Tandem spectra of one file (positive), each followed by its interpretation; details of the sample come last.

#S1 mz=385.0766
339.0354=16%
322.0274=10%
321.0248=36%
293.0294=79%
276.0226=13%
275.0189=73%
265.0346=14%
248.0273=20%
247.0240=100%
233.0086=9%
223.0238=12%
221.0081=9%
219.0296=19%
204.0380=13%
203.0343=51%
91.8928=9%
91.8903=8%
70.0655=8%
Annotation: Ion C16H17O11+, likely [M+H]+ of C16H16O11; structure open. Estimated probability 0.85. Elutes at 1.8 min.
Fragment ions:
203.0343 = C11H7O4+
219.0296 = C11H7O5+
223.0238 = C10H7O6+
247.0240 = C12H7O6+
265.0346 = C12H9O7+
275.0189 = C13H7O7+
293.0294 = C13H9O8+
321.0248 = C14H9O9+
339.0354 = C14H11O10+
Possible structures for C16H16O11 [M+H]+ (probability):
0.09 CCOC(=O)C1OC(=O)c2cc(O)c(O)c(O)c2C1C(CC(=O)O)C(=O)O
0.03 CCOC(=O)CC(C(=O)O)C1c2c(cc(O)c(O)c2O)C(=O)OC1C(=O)O (in silico)
0.03 CCOC(=O)C(CC(=O)O)C1c2c(cc(O)c(O)c2O)C(=O)OC1C(=O)O (in silico)
0.03 COC(=O)C(CC(=O)O)C1c2c(cc(O)c(O)c2O)C(=O)OC1C(=O)OC (in silico)
0.82 not listed

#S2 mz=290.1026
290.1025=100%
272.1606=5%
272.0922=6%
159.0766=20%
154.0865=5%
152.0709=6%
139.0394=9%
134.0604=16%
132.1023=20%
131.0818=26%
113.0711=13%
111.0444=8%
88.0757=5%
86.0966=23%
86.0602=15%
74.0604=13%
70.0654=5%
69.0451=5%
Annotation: Ion formula probably C15H16NO5+. The call may need more than this one scan. Elutes at 0.8 min.

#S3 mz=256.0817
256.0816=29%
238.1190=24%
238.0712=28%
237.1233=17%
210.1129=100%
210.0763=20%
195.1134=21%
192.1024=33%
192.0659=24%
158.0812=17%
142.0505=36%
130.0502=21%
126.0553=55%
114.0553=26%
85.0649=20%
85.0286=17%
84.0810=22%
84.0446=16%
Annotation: Ion C11H14NO6+, likely [M+H]+ of C11H13NO6; structure open. Estimated probability 0.85. Elutes at 0.6 min.
Fragment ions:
84.0446 = C4H6NO+
84.0810 = C5H10N+
85.0286 = C4H5O2+
85.0649 = C5H9O+
114.0553 = C5H8NO2+
126.0553 = C6H8NO2+
130.0502 = C5H8NO3+
142.0505 = C6H8NO3+
158.0812 = C7H12NO3+
192.0659 = C10H10NO3+
210.0763 = C10H12NO4+
238.0712 = C11H12NO5+
256.0816 = C11H14NO6+ precursor

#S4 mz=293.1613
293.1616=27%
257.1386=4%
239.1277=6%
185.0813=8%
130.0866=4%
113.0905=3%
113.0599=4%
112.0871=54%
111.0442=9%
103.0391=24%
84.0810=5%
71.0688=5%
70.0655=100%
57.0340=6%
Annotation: Ranked ion formulas (unconfirmed): C14H21N4O3+ (80% of fragment height). Small ions: 112.0871 C5H10N3+, 103.0391 C4H7O3+, 84.0810 C5H10N+, 70.0655 C4H8N+, 57.0340 C3H5O+. Often a marker: 70.0655 (proline immonium); isomers are possible. Elutes at 1.1 min.

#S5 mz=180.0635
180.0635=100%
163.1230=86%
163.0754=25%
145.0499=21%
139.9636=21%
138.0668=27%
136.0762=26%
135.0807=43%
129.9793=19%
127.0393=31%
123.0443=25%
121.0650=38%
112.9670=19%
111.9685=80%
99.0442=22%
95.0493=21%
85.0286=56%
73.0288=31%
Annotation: Small ions: 138.0668 C6H8N3O+, 127.0393 C6H7O3+, 99.0442 C5H7O2+, 95.0493 C6H7O+, 85.0286 C4H5O2+, 73.0288 C3H5O2+. Elutes at 0.7 min.

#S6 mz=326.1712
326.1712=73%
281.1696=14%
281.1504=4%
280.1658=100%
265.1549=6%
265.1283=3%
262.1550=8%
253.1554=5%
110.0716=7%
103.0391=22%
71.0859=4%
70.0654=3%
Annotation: Ion C15H24N3O5+, likely [M+H]+ of C15H23N3O5; structure open. Likely class: Carboxylic acids and derivatives. This scan alone may not settle the call. Estimated probability 0.76. Elutes at 2.1 min.
Fragment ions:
103.0391 = C4H7O3+
110.0716 = C5H8N3+
253.1554 = C13H21N2O3+
262.1550 = C14H20N3O2+
265.1549 = C14H21N2O3+
280.1658 = C14H22N3O3+
326.1712 = C15H24N3O5+ precursor
Possible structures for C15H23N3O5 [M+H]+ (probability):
0.14 O=C(O)CCCCCCCC(=O)NC(Cc1cnc[nH]1)C(=O)O (in silico)
0.86 not listed

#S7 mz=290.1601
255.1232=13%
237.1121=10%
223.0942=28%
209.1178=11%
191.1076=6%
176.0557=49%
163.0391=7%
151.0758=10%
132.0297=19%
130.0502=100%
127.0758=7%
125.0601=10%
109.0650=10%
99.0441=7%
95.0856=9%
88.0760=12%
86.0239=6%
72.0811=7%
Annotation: Ion formula probably C13H24NO6+. Estimated probability 0.74. Elutes at 1.9 min.
Fragment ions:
95.0856 = C7H11+
99.0441 = C5H7O2+
109.0650 = C7H9O+
125.0601 = C7H9O2+
127.0758 = C7H11O2+
151.0758 = C9H11O2+
176.0557 = C6H10NO5+
191.1076 = C12H15O2+
209.1178 = C12H17O3+
237.1121 = C13H17O4+
255.1232 = C13H19O5+

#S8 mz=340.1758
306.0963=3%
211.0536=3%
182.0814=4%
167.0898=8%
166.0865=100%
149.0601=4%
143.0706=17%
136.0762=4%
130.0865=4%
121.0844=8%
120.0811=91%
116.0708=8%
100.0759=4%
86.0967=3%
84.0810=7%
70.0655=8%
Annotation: Ion formula probably C17H26NO6+. Estimated probability 0.65. Elutes at 0.5 min.
Fragment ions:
70.0655 = C4H8N+
84.0810 = C5H10N+
116.0708 = C5H10NO2+
120.0811 = C8H10N+
143.0706 = C7H11O3+
166.0865 = C9H12NO2+

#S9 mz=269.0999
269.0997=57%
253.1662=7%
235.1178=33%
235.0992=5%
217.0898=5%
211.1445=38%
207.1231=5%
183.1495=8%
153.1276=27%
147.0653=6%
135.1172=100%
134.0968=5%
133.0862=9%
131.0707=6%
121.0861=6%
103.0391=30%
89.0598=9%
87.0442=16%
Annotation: Ion C11H18NaO6+, likely [M+Na]+ of C11H18O6; structure open. This scan alone may not settle the call. Estimated probability 0.73. Elutes at 0.9 min.
Fragment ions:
87.0442 = C4H7O2+
89.0598 = C4H9O2+
103.0391 = C4H7O3+
121.0861 = C5H13O3+
131.0707 = C6H11O3+
133.0862 = C6H13O3+
147.0653 = C6H11O4+
269.0997 = C11H18NaO6+ precursor

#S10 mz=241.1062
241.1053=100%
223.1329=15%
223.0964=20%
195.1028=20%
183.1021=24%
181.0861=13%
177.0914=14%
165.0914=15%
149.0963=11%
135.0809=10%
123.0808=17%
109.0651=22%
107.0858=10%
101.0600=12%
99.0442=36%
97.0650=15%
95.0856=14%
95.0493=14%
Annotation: Losses from the precursor: H2O to 223.0964, CH2O2 + H2O to 177.0914, C5H8O4 to 109.0651, C6H10O4 to 95.0493. Small ions: 165.0914 C10H13O2+, 149.0963 C10H13O+, 135.0809 C9H11O+, 123.0808 C8H11O+, 109.0651 C7H9O+, 107.0858 C8H11+, 101.0600 C5H9O2+, 99.0442 C5H7O2+, 97.0650 C6H9O+, 95.0856 C7H11+, 95.0493 C6H7O+. Elutes at 2.0 min.

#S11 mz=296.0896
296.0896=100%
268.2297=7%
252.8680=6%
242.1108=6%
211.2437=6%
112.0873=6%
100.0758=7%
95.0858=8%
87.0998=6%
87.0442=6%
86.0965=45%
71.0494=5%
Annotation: Composition C15H15NNaO4+; not identified further. Another ion of the same compound would help confirm this. Elutes at 1.5 min.

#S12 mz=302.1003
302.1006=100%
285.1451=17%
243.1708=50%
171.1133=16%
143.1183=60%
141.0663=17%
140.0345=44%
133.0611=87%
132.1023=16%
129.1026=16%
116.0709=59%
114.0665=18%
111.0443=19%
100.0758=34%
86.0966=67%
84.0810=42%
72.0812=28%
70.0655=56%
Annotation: Ion C11H21KNO6+, likely [M+K]+ of C11H21NO6; structure open. Likely class: Carboxylic acids and derivatives. Another ion of the same compound would help confirm this. Estimated probability 0.92. Elutes at 0.4 min.
Fragment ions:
70.0655 = C4H8N+
72.0812 = C4H10N+
84.0810 = C5H10N+
86.0966 = C5H12N+
100.0758 = C5H10NO+
111.0443 = C6H7O2+
116.0709 = C5H10NO2+
132.1023 = C6H14NO2+
140.0345 = C6H6NO3+
302.1006 = C11H21KNO6+ precursor

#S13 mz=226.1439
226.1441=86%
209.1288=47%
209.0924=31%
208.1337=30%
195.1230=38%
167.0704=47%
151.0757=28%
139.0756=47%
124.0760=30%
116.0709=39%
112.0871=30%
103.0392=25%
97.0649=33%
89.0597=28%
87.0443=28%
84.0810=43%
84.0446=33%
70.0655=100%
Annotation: Ion C12H20NO3+, likely [M+H]+ of C12H19NO3; structure open. Estimated probability 0.84. Elutes at 0.6 min.
Fragment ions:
70.0655 = C4H8N+
84.0446 = C4H6NO+
84.0810 = C5H10N+
87.0443 = C4H7O2+
97.0649 = C6H9O+
103.0392 = C4H7O3+
116.0709 = C5H10NO2+
124.0760 = C7H10NO+
139.0756 = C8H11O2+
151.0757 = C9H11O2+
167.0704 = C9H11O3+
208.1337 = C12H18NO2+
226.1441 = C12H20NO3+ precursor

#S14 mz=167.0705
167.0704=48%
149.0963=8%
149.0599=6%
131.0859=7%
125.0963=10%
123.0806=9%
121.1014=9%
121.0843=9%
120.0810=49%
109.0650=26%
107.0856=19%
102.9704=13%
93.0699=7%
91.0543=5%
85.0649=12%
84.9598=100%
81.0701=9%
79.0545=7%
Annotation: Small ions: 123.0806 C8H11O+, 109.0650 C7H9O+, 107.0856 C8H11+, 93.0699 C7H9+, 85.0649 C5H9O+, 81.0701 C6H9+, 79.0545 C6H7+. Elutes at 0.7 min.

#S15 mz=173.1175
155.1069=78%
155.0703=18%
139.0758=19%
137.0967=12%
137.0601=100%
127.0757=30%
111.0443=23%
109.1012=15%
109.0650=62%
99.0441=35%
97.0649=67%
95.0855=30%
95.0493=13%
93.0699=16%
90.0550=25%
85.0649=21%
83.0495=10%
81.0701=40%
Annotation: Ion C9H17O3+, likely [M+H]+ of C9H16O3; structure open. Estimated probability 0.95. Elutes at 1.6 min.
Fragment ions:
81.0701 = C6H9+
83.0495 = C5H7O+
85.0649 = C5H9O+
93.0699 = C7H9+
95.0493 = C6H7O+
95.0855 = C7H11+
97.0649 = C6H9O+
99.0441 = C5H7O2+
109.0650 = C7H9O+
109.1012 = C8H13+
111.0443 = C6H7O2+
127.0757 = C7H11O2+
137.0967 = C9H13O+
139.0758 = C8H11O2+
155.1069 = C9H15O2+

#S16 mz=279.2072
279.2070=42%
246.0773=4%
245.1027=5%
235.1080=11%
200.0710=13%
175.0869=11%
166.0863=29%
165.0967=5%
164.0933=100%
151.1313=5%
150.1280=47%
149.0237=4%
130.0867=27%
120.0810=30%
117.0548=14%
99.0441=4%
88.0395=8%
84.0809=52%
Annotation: Composition C16H27N2O2+; not identified further. This scan alone may not settle the call. Estimated probability 0.97. Elutes at 1.2 min.
Fragment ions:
84.0809 = C5H10N+
88.0395 = C3H6NO2+
99.0441 = C5H7O2+
120.0810 = C8H10N+
130.0867 = C6H12NO2+
150.1280 = C10H16N+
166.0863 = C9H12NO2+
279.2070 = C16H27N2O2+ precursor

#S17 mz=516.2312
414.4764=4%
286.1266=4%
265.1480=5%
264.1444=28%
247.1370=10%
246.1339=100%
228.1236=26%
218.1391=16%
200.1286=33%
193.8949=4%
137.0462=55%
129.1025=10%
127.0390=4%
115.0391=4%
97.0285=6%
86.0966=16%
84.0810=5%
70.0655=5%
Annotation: Ranked ion formulas (unconfirmed): C22H38N5O5S2+ (94% of fragment height). Small ions: 137.0462 C5H5N4O+, 129.1025 C6H13N2O+, 97.0285 C5H5O2+, 86.0966 C5H12N+, 84.0810 C5H10N+, 70.0655 C4H8N+. Often a marker: 86.0966 (leucine or isoleucine immonium); isomers are possible. Elutes at 0.4 min.

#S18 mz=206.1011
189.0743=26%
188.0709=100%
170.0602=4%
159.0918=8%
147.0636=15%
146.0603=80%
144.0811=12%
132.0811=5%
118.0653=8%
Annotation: [M+H]+ of C11H12N2O2, probably Tryptophan, NC(Cc1c[nH]c2ccccc12)C(=O)O. The selected precursor is its M+1 isotope peak. Estimated probability 0.77. Elutes at 1.1 min.

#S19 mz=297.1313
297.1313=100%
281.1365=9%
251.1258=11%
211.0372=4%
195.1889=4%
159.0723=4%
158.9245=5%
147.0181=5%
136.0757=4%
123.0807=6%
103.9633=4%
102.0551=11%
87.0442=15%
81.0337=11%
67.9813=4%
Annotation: Losses from the precursor: CH2O2 to 251.1258. Small ions: 136.0757 C8H10NO+, 123.0807 C8H11O+, 102.0551 C4H8NO2+, 87.0442 C4H7O2+, 81.0337 C5H5O+. Often a marker: 136.0757 (tyrosine immonium); isomers are possible. Elutes at 1.7 min.

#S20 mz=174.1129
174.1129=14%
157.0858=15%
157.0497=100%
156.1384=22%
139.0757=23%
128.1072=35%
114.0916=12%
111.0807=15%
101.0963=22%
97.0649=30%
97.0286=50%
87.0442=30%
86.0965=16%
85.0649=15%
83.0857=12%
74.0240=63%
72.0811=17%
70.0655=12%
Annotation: Ion C8H16NO3+, likely [M+H]+ of C8H15NO3; structure open. Likely class: Carboxylic acids and derivatives. Estimated probability 0.97. Elutes at 0.7 min.
Fragment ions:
70.0655 = C4H8N+
72.0811 = C4H10N+
74.0240 = C2H4NO2+
83.0857 = C6H11+
85.0649 = C5H9O+
86.0965 = C5H12N+
87.0442 = C4H7O2+
97.0286 = C5H5O2+
97.0649 = C6H9O+
101.0963 = C6H13O+
111.0807 = C7H11O+
114.0916 = C6H12NO+
128.1072 = C7H14NO+
139.0757 = C8H11O2+
157.0858 = C8H13O3+
174.1129 = C8H16NO3+ precursor

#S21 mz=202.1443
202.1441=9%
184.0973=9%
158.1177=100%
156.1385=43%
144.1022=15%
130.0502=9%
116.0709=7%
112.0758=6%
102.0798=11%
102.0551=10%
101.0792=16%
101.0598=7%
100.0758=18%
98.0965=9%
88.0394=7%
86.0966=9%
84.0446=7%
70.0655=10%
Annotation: Ion C10H20NO3+, likely [M+H]+ of C10H19NO3; structure open. Estimated probability 0.86. Elutes at 0.5 min.
Fragment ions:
70.0655 = C4H8N+
84.0446 = C4H6NO+
86.0966 = C5H12N+
88.0394 = C3H6NO2+
98.0965 = C6H12N+
100.0758 = C5H10NO+
101.0598 = C5H9O2+
102.0551 = C4H8NO2+
112.0758 = C6H10NO+
116.0709 = C5H10NO2+
130.0502 = C5H8NO3+
144.1022 = C7H14NO2+
156.1385 = C9H18NO+
158.1177 = C8H16NO2+
202.1441 = C10H20NO3+ precursor
Possible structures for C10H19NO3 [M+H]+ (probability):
0.07 CC(=O)CC(C)NC(C(=O)O)C(C)C
0.04 CC(=O)C(C)NC(CC(C)C)C(=O)O (in silico)
0.03 CCC(C)C(NC(C)C(C)=O)C(=O)O (in silico)
0.86 not listed

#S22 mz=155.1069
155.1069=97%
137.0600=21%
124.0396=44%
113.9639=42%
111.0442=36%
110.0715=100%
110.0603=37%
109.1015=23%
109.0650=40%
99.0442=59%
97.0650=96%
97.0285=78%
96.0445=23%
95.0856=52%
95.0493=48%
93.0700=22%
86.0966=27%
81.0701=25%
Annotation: Losses from the precursor: CH2O2 to 109.1015, C2H6O to 109.0650, C4H8 to 99.0442, C2H4O2 to 95.0856. Small ions: 111.0442 C6H7O2+, 110.0715 C5H8N3+, 110.0603 C6H8NO+, 109.1015 C8H13+, 109.0650 C7H9O+, 99.0442 C5H7O2+, 97.0650 C6H9O+, 97.0285 C5H5O2+, 96.0445 C5H6NO+, 95.0856 C7H11+, 95.0493 C6H7O+, 93.0700 C7H9+, 86.0966 C5H12N+, 81.0701 C6H9+. Often a marker: 110.0715 (histidine immonium), 86.0966 (leucine or isoleucine immonium); isomers are possible. Elutes at 0.6 min.

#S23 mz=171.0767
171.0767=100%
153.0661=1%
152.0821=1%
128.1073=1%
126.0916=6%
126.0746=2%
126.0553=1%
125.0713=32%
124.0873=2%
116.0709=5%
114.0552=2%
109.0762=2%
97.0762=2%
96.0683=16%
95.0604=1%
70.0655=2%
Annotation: Tentatively 1-methyl-5-imidazolelactic acid, Cn1cncc1CC(O)C(=O)O (C7H10N2O3, [M+H]+). Likely class: Azoles. Estimated probability 0.64. Elutes at 0.3 min.
Fragment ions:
70.0655 = C4H8N+
97.0762 = C5H9N2+
109.0762 = C6H9N2+
114.0552 = C5H8NO2+
116.0709 = C5H10NO2+
125.0713 = C6H9N2O+
171.0767 = C7H11N2O3+ precursor
Possible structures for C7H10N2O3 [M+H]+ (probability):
0.64 1-methyl-5-imidazolelactic acid, Cn1cncc1CC(O)C(=O)O
0.36 not listed

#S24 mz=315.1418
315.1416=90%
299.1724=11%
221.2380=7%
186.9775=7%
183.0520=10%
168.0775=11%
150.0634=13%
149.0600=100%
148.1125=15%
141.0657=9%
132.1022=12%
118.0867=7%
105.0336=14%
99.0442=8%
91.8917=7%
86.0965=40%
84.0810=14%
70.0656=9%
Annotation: Ranked ion formulas (unconfirmed): C11H19N6O5+ (77% of fragment height). Small ions: 168.0775 C7H10N3O2+, 148.1125 C10H14N+, 141.0657 C6H9N2O2+, 132.1022 C6H14NO2+, 118.0867 C5H12NO2+, 99.0442 C5H7O2+, 86.0965 C5H12N+, 84.0810 C5H10N+, 70.0656 C4H8N+. Often a marker: 86.0965 (leucine or isoleucine immonium); isomers are possible. Elutes at 1.0 min.

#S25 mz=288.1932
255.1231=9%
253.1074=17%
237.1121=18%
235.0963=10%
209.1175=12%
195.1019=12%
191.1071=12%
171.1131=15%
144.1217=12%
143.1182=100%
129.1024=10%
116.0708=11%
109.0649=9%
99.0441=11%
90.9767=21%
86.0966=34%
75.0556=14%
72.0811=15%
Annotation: Ion C13H26N3O4+, likely [M+H]+ of C13H25N3O4; structure open. This scan alone may not settle the call. Estimated probability 0.76. Elutes at 2.0 min.
Fragment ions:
72.0811 = C4H10N+
75.0556 = C2H7N2O+
86.0966 = C5H12N+
99.0441 = C5H7O2+
109.0649 = C7H9O+
116.0708 = C5H10NO2+
129.1024 = C6H13N2O+
143.1182 = C7H15N2O+
171.1131 = C8H15N2O2+
191.1071 = C12H15O2+
195.1019 = C11H15O3+
209.1175 = C12H17O3+

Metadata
Organism: Homo sapiens
Mass spectrometer: Q Exactive
Study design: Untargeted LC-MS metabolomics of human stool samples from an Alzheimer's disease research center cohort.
Material: stool
Dataset: U19 Stanford ADRC Samples
